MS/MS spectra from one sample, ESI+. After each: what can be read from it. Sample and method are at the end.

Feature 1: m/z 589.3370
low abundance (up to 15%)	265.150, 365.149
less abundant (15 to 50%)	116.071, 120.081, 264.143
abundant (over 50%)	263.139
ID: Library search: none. No confident formula. Fragments with one fitting formula: 120.081 C8H10N+, 116.071 C5H10NO2+. Commonly read as 120.081 (phenylalanine immonium), though other structures fit. Eluted at 2.4 min.

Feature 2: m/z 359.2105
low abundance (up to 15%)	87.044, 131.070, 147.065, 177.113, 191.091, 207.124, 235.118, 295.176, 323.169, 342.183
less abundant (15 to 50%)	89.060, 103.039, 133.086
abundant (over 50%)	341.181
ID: Probably not a sample metabolite as such: magnesium adduct ion, MgC17H35O4S+. Eluted at 2.4 min.

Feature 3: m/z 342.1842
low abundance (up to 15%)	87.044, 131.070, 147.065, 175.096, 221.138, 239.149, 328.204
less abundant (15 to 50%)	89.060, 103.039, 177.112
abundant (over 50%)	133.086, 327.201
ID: Probably not a sample metabolite as such: magnesium adduct ion, MgC18H28N3S+. Eluted at 2.4 min.

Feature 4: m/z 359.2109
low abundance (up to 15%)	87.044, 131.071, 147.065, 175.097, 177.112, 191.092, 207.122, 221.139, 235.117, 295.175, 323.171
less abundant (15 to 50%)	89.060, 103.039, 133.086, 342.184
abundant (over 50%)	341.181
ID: Probably not a sample metabolite as such: magnesium adduct ion, MgC17H35O4S+. Eluted at 2.4 min.

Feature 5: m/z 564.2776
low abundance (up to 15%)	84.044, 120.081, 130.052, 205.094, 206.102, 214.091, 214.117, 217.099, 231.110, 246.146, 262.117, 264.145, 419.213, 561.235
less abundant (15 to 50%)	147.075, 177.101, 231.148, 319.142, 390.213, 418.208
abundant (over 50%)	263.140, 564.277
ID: Tentative composition C25H38N7O8+. Eluted at 2.4 min.
Structure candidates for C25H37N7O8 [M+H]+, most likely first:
  0.11 CC(C)C(NC(=O)C(CC(N)=O)NC(=O)C(Cc1ccccc1)NC(=O)CN)C(=O)NC(CCC(N)=O)C(=O)O (in silico)
  0.89 not listed
Assigned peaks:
  m/z 84.044 C4H6NO+
  m/z 120.081 C8H10N+
  m/z 130.052 C8H6N2+•
  m/z 177.101 C10H13N2O+
  m/z 205.094 C6H13N4O4+
  m/z 206.102 C8H16NO5+
  m/z 214.117 C7H14N6O2+•
  m/z 262.117 C11H14N6O2+•
  m/z 263.140 C14H19N2O3+
  m/z 319.142 C17H21NO5+•
  m/z 418.208 C20H28N5O5+
  m/z 564.277 C25H38N7O8+ (precursor)

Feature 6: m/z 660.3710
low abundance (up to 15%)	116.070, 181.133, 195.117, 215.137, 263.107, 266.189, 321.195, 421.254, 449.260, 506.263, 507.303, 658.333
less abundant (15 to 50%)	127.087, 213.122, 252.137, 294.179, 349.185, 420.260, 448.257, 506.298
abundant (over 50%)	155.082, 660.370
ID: Likely formula C32H49N7O8 ([M+H]+, ion C32H50N7O8+). Likely class: Polypeptides. Eluted at 2.5 min.
Structure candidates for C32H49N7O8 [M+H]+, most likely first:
  0.15 CC(C)C(NC(=O)C1CCCN1C(=O)C1CCCN1C(=O)C1CCCN1C(=O)CN)C(=O)N1CCCC1C(=O)N1CCCC1C(=O)O (in silico)
  0.85 not listed
Assigned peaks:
  m/z 116.070 C5H10NO2+
  m/z 127.087 C6H11N2O+
  m/z 155.082 C7H11N2O2+
  m/z 181.133 C10H17N2O+
  m/z 195.117 C15H15+
  m/z 213.122 C8H15N5O2+•
  m/z 252.137 C17H18NO+
  m/z 263.107 C18H15O2+
  m/z 349.185 C16H29O8+
  m/z 506.298 C25H40N5O6+
  m/z 660.370 C32H50N7O8+ (precursor)

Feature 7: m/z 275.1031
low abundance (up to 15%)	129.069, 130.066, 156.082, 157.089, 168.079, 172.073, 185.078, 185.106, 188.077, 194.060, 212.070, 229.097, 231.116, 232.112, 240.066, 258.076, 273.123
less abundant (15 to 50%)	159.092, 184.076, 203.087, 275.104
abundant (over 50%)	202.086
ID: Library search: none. Ranked ion formulas (unconfirmed): C14H15N2O4+ (59% of fragment height). The first would be C14H14N2O4 as [M+H]+. Under C14H15N2O4+: assigned ions: 258.076 C14H12NO4+, 240.066 C14H10NO3+, 212.070 C13H10NO2+, 202.086 C12H12NO2+, 194.060 C13H8NO+, 184.076 C12H10NO+, 159.092 C10H11N2+, 130.066 C9H8N+, 129.069 C10H9+. Eluted at 2.5 min.

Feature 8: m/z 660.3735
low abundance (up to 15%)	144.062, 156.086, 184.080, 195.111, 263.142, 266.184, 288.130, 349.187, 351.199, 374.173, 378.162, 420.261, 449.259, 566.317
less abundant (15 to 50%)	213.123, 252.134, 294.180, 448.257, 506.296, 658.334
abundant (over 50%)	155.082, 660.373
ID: Likely formula C32H49N7O8 ([M+H]+, ion C32H50N7O8+). Likely class: Polypeptides. This scan alone may not settle the call. Eluted at 2.5 min.
Structure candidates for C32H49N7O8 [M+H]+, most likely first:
  0.12 CC(C)C(NC(=O)C1CCCN1C(=O)C1CCCN1C(=O)C1CCCN1C(=O)CN)C(=O)N1CCCC1C(=O)N1CCCC1C(=O)O (in silico)
  0.88 not listed
Assigned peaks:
  m/z 155.082 C7H11N2O2+
  m/z 195.111 C8H13N5O+•
  m/z 213.123 C10H17N2O3+
  m/z 252.134 C12H18N3O3+
  m/z 263.142 C19H19O+
  m/z 288.130 C10H18N5O5+
  m/z 351.199 C12H27N6O6+
  m/z 374.173 C21H26O6+•
  m/z 378.162 C13H24N5O8+
  m/z 420.261 C21H34N5O4+
  m/z 506.296 C25H40N5O6+
  m/z 566.317 C27H44N5O8+ loss of C5H6N2
  m/z 660.373 C32H50N7O8+ (precursor)

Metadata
Source: Homo sapiens
Instrument: maXis
Study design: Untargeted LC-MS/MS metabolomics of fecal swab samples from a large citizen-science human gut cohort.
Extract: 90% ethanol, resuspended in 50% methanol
Material: feces
Clinical group: unhealthy (not otherwise specified)
Data set: AmericanGut3K dataset
